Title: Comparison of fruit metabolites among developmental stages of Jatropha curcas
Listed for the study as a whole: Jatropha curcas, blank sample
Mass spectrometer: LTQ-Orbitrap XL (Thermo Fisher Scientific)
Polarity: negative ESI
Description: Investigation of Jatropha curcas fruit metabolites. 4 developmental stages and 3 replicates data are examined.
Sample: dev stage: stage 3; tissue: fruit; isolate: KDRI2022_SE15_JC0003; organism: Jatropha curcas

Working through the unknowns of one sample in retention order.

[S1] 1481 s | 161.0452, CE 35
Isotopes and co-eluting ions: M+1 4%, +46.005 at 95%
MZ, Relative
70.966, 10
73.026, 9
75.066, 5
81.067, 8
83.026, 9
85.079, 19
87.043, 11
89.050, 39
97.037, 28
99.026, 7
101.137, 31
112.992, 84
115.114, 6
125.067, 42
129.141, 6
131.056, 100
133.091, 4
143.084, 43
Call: Best ion formula, uncertain: C6H9O5-. This scan alone may not settle the call. Some main peaks are unassigned, so the spectrum may be mixed.

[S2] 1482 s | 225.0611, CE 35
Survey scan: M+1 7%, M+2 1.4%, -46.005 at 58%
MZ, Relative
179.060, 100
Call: Best ion formula, uncertain: C7H13O8-. This scan alone may not settle the call.

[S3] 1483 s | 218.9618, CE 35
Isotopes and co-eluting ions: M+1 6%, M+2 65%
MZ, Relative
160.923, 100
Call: Reads as inorganic or metal-containing ion. Confidence 0.65.

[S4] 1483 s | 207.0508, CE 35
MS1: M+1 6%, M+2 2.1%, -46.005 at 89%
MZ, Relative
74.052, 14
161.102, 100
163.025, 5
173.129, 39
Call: Best ion formula, uncertain: C7H11O7-. This ion alone may not settle the call. Some main peaks are unassigned, so the spectrum may be mixed.

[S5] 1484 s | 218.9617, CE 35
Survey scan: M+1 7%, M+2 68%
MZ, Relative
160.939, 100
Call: Composition C8H5Cl2O3-; not identified further. This scan alone may not settle the call. Some main peaks are unassigned, so the spectrum may be mixed.

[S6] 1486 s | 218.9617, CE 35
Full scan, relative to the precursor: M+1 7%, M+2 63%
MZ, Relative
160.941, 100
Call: Composition C8H5Cl2O3-; not identified further. This scan alone may not settle the call. Some main peaks are unassigned, so the spectrum may be mixed.

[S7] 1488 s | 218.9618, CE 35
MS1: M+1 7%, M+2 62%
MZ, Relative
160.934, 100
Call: Best ion formula, uncertain: C8H5Cl2O3-. This scan alone may not settle the call. Some main peaks are unassigned, so the spectrum may be mixed.

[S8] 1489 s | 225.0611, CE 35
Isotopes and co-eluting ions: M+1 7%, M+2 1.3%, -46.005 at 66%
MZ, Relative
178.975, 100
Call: Best ion formula, uncertain: C7H13O8-. This scan alone may not settle the call. Some main peaks are unassigned, so the spectrum may be mixed.
